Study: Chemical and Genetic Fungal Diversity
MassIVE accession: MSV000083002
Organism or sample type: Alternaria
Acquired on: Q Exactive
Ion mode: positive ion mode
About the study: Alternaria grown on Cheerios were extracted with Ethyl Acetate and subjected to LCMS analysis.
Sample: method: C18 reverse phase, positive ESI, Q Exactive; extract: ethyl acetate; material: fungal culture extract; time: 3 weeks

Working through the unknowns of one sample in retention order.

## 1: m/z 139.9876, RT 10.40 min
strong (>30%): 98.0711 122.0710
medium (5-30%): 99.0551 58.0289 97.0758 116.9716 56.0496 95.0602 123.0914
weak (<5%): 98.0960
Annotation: No formula scored well. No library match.

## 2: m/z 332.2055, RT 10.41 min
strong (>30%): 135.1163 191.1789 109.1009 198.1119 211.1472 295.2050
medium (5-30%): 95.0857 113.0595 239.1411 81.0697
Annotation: Best ion formula, uncertain: C16H30NO6+. This scan alone may not settle the call. (p = 0.79).
Peaks: 198.1119 C10H16NO3+ (loss of C6H14O3); 191.1789 C14H23+ (loss of C2H7NO6); 135.1163 C10H15+ (loss of C6H15NO6); 113.0595 C6H9O2+; 109.1009 C8H13+; 95.0857 C7H11+; 81.0697 C6H9+

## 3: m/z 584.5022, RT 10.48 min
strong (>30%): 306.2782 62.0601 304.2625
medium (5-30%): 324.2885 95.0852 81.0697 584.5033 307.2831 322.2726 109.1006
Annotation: Likely formula C38H65NO3 ([M+H]+, ion C38H66NO3+). (p = 0.71).
Peaks: 584.5033 C38H66NO3+ (precursor); 324.2885 C20H38NO2+; 322.2726 C20H36NO2+; 306.2782 C20H36NO+; 304.2625 C20H34NO+; 109.1006 C8H13+; 95.0852 C7H11+; 81.0697 C6H9+; 62.0601 C2H8NO+
Ranked candidates for C38H65NO3 [M+H]+: CCC=CCC=CCC=CCCCCCCCC(=O)OCCNC(=O)CCCCCCCC=CCC=CCCCCC (in silico) 10%; CCC=CCC=CCC=CCCCCCCCC(=O)N(CCO)C(=O)CCCCCCCC=CCC=CCCCCC (in silico) 5%; something else 85%

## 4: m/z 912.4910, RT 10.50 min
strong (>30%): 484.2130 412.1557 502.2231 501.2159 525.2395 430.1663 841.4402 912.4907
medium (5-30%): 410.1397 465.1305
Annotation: No formula scored well. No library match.

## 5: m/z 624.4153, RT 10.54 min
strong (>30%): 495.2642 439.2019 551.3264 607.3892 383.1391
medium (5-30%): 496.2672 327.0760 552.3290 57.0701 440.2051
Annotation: Best ion formula, uncertain: C38H59NO4P+. (p = 0.64).
Peaks: 607.3892 C38H56O4P+ (loss of NH3); 551.3264 C34H48O4P+ (loss of C4H11N); 495.2642 C30H40O4P+ (loss of C8H19N); 439.2019 C26H32O4P+ (loss of C12H27N); 383.1391 C22H24O4P+; 57.0701 C4H9+
Ranked candidates for C38H55O4P [M+NH4]+: CC(C)(C)c1ccc(OP(=O)(Oc2ccc(C(C)(C)C)cc2C(C)(C)C)Oc2ccc(C(C)(C)C)cc2C(C)(C)C)cc1 (in silico) 17%; something else 83%

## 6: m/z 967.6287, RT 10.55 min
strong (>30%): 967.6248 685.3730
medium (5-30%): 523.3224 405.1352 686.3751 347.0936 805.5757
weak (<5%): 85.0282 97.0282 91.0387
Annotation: Neutral losses: C6H10O5 to 805.5757. Fragments with one fitting formula: 97.0282 C5H5O2+, 91.0387 C3H7O3+, 85.0282 C4H5O2+. No formula scored well. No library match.

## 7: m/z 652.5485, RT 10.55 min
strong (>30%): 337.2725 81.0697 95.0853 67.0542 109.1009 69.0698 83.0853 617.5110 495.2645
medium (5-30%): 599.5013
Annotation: Best ion formula, uncertain: C39H74NO6+.
Peaks: 617.5110 C39H69O5+ (loss of H2O + NH3); 599.5013 C39H67O4+ (loss of 2 H2O + NH3); 337.2725 C21H37O3+; 109.1009 C8H13+; 95.0853 C7H11+; 83.0853 C6H11+; 81.0697 C6H9+; 69.0698 C5H9+; 67.0542 C5H7+

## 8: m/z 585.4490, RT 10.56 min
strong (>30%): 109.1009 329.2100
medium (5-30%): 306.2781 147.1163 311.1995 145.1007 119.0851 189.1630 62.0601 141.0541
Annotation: Likely formula C37H60O5 ([M+H]+, ion C37H61O5+). (p = 0.77).
Peaks: 329.2100 C21H29O3+; 311.1995 C21H27O2+; 189.1630 C14H21+; 147.1163 C11H15+; 145.1007 C11H13+; 141.0541 C7H9O3+; 119.0851 C9H11+; 109.1009 C8H13+

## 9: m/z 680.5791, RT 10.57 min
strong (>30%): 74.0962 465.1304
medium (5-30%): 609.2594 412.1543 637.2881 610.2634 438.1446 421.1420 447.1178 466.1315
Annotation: The ion is C41H78NO6+. This scan alone may not settle the call. (p = 0.92)

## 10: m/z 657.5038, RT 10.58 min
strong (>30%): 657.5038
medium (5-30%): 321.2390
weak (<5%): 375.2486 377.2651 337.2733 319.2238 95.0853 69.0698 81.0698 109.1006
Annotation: Likely formula C39H70O6 ([M+Na]+, ion C39H70NaO6+). (p = 0.92).
Peaks: 657.5038 C39H70NaO6+ (precursor); 377.2651 C21H38NaO4+; 375.2486 C21H36NaO4+; 337.2733 C21H37O3+; 321.2390 C18H34NaO3+; 319.2238 C18H32NaO3+; 109.1006 C8H13+; 95.0853 C7H11+; 81.0698 C6H9+; 69.0698 C5H9+

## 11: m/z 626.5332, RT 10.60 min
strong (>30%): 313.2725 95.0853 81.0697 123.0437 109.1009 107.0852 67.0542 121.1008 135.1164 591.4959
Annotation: Likely formula C37H68O6 ([M+NH4]+, ion C37H72NO6+). Likely class: Glycerolipids. (p = 0.97).
Peaks: 591.4959 C37H67O5+ (loss of H2O + NH3); 313.2725 C19H37O3+; 135.1164 C10H15+; 123.0437 C7H7O2+; 109.1009 C8H13+; 107.0852 C8H11+; 95.0853 C7H11+; 81.0697 C6H9+; 67.0542 C5H7+

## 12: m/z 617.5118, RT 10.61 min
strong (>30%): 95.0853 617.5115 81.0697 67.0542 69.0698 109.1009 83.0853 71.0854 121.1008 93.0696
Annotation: Best ion formula, uncertain: C39H69O5+. (p = 0.70).
Peaks: 617.5115 C39H69O5+ (precursor); 109.1009 C8H13+; 95.0853 C7H11+; 93.0696 C7H9+; 83.0853 C6H11+; 81.0697 C6H9+; 71.0854 C5H11+; 69.0698 C5H9+; 67.0542 C5H7+

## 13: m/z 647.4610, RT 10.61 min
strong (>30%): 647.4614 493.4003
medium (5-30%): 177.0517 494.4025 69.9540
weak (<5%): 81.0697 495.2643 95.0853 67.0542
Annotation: Best ion formula, uncertain: C37H68KO6+.
Peaks: 647.4614 C37H68KO6+ (precursor); 493.4003 C29H58KO3+ (loss of C8H10O3); 81.0697 C6H9+

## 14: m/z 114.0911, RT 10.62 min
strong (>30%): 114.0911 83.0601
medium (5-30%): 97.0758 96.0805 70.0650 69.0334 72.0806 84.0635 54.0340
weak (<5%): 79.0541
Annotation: Likely formula C6H11NO ([M+H]+, ion C6H12NO+).

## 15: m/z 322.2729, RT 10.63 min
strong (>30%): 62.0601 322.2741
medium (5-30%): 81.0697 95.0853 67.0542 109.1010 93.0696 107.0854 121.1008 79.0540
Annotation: A weak lead: NAE 18:3, C20H35NO2, [M+H]+. (p = 0.96).
Peaks: 322.2741 C20H36NO2+ (precursor); 109.1010 C8H13+; 107.0854 C8H11+; 95.0853 C7H11+; 93.0696 C7H9+; 81.0697 C6H9+; 79.0540 C6H7+; 67.0542 C5H7+; 62.0601 C2H8NO+

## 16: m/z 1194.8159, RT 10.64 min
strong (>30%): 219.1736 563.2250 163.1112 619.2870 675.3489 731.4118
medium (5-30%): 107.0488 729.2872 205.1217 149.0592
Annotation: [M+NH4]+ of C73H108O12, probably Antioxidant 1010, CC(C)(C)c1cc(CCC(=O)OCC(COC(=O)CCc2cc(C(C)(C)C)c(O)c(C(C)(C)C)c2)(COC(=O)CCc2cc(C(C)(C)C)c(O)c(C(C)(C)C)c2)COC(=O)CCc2cc(C(C)(C)C)c(O)c(C(C)(C)C)c2)cc(C(C)(C)C)c1O. (p = 0.85).
Peaks: 731.4118 C44H59O9+; 729.2872 C41H45O12+; 675.3489 C40H51O9+; 219.1736 C15H23O+ (*Cc1cc(C(C)(C)C)c(O)c(C(C)(C)C)c1); 205.1217 C13H17O2+; 163.1112 C11H15O+; 149.0592 C9H9O2+; 107.0488 C7H7O+ hydroxybenzyl
Ranked candidates for C73H108O12 [M+NH4]+: Antioxidant 1010, CC(C)(C)c1cc(CCC(=O)OCC(COC(=O)CCc2cc(C(C)(C)C)c(O)c(C(C)(C)C)c2)(COC(=O)CCc2cc(C(C)(C)C)c(O)c(C(C)(C)C)c2)COC(=O)CCc2cc(C(C)(C)C)c(O)c(C(C)(C)C)c2)cc(C(C)(C)C)c1O 85%; something else 15%

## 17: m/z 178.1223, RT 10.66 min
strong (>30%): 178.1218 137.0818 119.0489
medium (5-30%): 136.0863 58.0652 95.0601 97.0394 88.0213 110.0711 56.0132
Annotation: The ion is C11H16NO+.

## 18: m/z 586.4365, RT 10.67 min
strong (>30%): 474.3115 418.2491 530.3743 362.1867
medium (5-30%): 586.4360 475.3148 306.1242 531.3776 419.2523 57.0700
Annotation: Likely formula C36H60NO3P ([M+H]+, ion C36H61NO3P+). Likely class: Benzene and substituted derivatives. (p = 0.83).
Peaks: 586.4360 C36H61NO3P+ (precursor); 530.3743 C32H53NO3P+ (loss of C4H8); 474.3115 C28H45NO3P+ (loss of C8H16); 418.2491 C24H37NO3P+ (loss of C12H24); 362.1867 C20H29NO3P+; 306.1242 C16H21NO3P+; 57.0700 C4H9+
Ranked candidates for C36H60NO3P [M+H]+: CCCCN(CCCC)P(=O)(Oc1ccc(C(C)(C)C)cc1C(C)(C)C)Oc1ccc(C(C)(C)C)cc1C(C)(C)C (in silico) 11%; CC(C)(C)c1cc(C(C)(C)C)c(OP(N)(=O)Oc2c(C(C)(C)C)cc(C(C)(C)C)cc2C(C)(C)C)c(C(C)(C)C)c1 (in silico) 3%; something else 86%

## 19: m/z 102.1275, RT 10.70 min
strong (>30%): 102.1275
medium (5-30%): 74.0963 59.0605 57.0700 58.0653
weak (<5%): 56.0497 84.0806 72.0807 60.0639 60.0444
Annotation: Tentatively Triethylamine, CCN(CC)CC (C6H15N, [M+H]+). Likely class: Organonitrogen compounds. (p = 0.61).
Peaks: 102.1275 C6H16N+ (precursor); 74.0963 C4H12N+ (loss of C2H4); 72.0807 C4H10N+ (loss of C2H6); 58.0653 C3H8N+ (loss of C3H8); 57.0700 C4H9+ (loss of C2H7N)
Ranked candidates for C6H15N [M+H]+: Triethylamine, CCN(CC)CC 61%; N,N-dimethylbutylamine, CCCCN(C)C 4%; hexylamine, CCCCCCN 3%; something else 32%

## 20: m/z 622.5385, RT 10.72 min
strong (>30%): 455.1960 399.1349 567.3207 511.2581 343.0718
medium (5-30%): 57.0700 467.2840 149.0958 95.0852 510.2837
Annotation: The ion is C38H72NO5+. This scan alone may not settle the call. Some main peaks are unassigned, so the spectrum may be mixed.

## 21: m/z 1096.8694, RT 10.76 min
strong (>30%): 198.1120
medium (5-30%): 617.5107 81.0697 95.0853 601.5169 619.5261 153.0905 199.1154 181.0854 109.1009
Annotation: Fragments with one fitting formula: 109.1009 C8H13+, 95.0853 C7H11+, 81.0697 C6H9+. No formula scored well. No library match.

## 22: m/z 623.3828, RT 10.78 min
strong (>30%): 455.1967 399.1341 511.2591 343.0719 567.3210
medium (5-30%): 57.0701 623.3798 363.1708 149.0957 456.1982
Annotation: Neutral losses: C4H8 to 567.3210. Fragments with one fitting formula: 149.0957 C10H13O+, 57.0701 C4H9+. No formula scored well. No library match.

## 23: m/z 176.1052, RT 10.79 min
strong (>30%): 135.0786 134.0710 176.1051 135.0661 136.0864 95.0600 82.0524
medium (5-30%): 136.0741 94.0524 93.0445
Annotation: Fragments with one fitting formula: 136.0864 C7H10N3+, 135.0661 C6H7N4+, 134.0710 C7H8N3+. No formula scored well. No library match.

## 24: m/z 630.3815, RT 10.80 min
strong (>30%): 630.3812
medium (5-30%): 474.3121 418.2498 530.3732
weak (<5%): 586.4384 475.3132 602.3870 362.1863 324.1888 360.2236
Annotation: Likely formula C31H53N5O7 ([M+Na]+, ion C31H53N5NaO7+).

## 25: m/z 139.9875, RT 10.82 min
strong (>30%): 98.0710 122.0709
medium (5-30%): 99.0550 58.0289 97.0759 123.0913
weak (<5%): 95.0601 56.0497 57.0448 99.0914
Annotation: No formula scored well. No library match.

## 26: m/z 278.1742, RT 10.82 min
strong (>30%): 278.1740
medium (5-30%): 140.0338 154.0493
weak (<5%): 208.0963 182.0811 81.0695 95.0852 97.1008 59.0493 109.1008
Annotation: Likely formula C16H23NO3 ([M+H]+, ion C16H24NO3+). (p = 0.89).
Peaks: 278.1740 C16H24NO3+ (precursor); 208.0963 C11H14NO3+ (loss of C5H10); 182.0811 C9H12NO3+ (loss of C7H12); 154.0493 C7H8NO3+ (loss of C9H16); 140.0338 C6H6NO3+ (loss of C10H18); 109.1008 C8H13+ (loss of C8H11NO3); 97.1008 C7H13+ (loss of C9H11NO3); 95.0852 C7H11+ (loss of C9H13NO3); 81.0695 C6H9+ (loss of C10H15NO3); 59.0493 C3H7O+
Ranked candidates for C16H23NO3 [M+H]+: Cordypyridone B, C=CC1(C)CC(C)CC(C)C1c1c(O)ccn(O)c1=O 33%; CC1CC(C)C2c3c(ccn(O)c3=O)OC(C)C2(C)C1 16%; C=CCC1CC(C)CC(C)C1c1c(O)ccn(O)c1=O 12%; Hypocrellutin A, CC1CC(C)C2c3c(ccn(O)c3=O)OC(C)(C1)C2C 10%; something else 29%

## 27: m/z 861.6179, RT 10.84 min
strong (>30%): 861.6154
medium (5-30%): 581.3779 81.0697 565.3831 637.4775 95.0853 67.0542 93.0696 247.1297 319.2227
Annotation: Fragments with one fitting formula: 95.0853 C7H11+, 93.0696 C7H9+, 81.0697 C6H9+, 67.0542 C5H7+. No formula scored well. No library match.

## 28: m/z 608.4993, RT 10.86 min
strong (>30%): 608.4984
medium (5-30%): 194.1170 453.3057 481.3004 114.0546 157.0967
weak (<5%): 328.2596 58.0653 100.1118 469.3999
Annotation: Best ion formula, uncertain: C38H67NNaO3+. (p = 0.52).
Peaks: 608.4984 C38H67NNaO3+ (precursor); 469.3999 C30H54NaO2+ (loss of C8H13NO); 328.2596 C20H35NNaO+; 194.1170 C11H16NO2+; 114.0546 C5H8NO2+; 100.1118 C6H14N+; 58.0653 C3H8N+
Ranked candidates for C38H67NO3 [M+Na]+: CCCCCC=CCC=CCCCCCCCC(=O)NCCOC(=O)CCCCCCCC=CCC=CCCCCC (in silico) 13%; something else 87%

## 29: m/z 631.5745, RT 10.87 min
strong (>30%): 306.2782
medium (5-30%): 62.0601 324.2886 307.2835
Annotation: Tentative formulas, best first: C40H75N2O3+ 0.69. If right, neutral C40H74N2O3, [M+H]+. If C40H75N2O3+: main product ions: 324.2886 C20H38NO2+, 306.2782 C20H36NO+, 62.0601 C2H8NO+. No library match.

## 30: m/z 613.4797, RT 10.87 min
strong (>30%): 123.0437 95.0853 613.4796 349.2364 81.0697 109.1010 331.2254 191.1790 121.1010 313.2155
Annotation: Best ion formula, uncertain: C37H66NaO5+. Another ion of the same compound would help confirm this. (p = 0.75).
Peaks: 613.4796 C37H66NaO5+ (precursor); 349.2364 C21H33O4+; 331.2254 C21H31O3+; 313.2155 C21H29O2+; 191.1790 C14H23+; 123.0437 C7H7O2+; 109.1010 C8H13+; 95.0853 C7H11+; 81.0697 C6H9+

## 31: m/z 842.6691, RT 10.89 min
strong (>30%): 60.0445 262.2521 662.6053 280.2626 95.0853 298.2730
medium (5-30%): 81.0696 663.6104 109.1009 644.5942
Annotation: Likely the lipid HexCer 42:2;O4 (C48H91NO10, [M+H]+). (p = 0.72).
Peaks: 662.6053 C42H80NO4+ (loss of C6H12O6); 644.5942 C42H78NO3+ (loss of C6H14O7); 298.2730 C18H36NO2+; 280.2626 C18H34NO+; 262.2521 C18H32N+; 109.1009 C8H13+; 95.0853 C7H11+; 81.0696 C6H9+; 60.0445 C2H6NO+

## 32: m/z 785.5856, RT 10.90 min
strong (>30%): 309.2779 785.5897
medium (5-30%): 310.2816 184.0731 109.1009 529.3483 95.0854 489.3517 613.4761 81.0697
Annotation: Best ion formula, uncertain: C46H82NaO8+. Another ion of the same compound would help confirm this. (p = 0.71).
Peaks: 785.5897 C46H82NaO8+ (precursor); 529.3483 C30H50NaO6+; 309.2779 C20H37O2+; 184.0731 C9H12O4+•; 109.1009 C8H13+; 95.0854 C7H11+; 81.0697 C6H9+

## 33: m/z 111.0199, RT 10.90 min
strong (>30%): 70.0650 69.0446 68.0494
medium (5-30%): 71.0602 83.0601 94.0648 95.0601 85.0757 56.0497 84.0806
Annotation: No formula scored well. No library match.

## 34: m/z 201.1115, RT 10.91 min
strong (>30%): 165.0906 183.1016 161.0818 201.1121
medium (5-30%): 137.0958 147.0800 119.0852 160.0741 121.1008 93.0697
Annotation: Likely formula C10H16O4 ([M+H]+, ion C10H17O4+). (p = 0.84).
Peaks: 201.1121 C10H17O4+ (precursor); 183.1016 C10H15O3+ (loss of H2O); 165.0906 C10H13O2+ (loss of 2 H2O); 147.0800 C10H11O+ (loss of 3 H2O); 137.0958 C9H13O+ (loss of CH2O2 + H2O); 119.0852 C9H11+ (loss of CH6O4); 93.0697 C7H9+ (loss of C3H8O4)
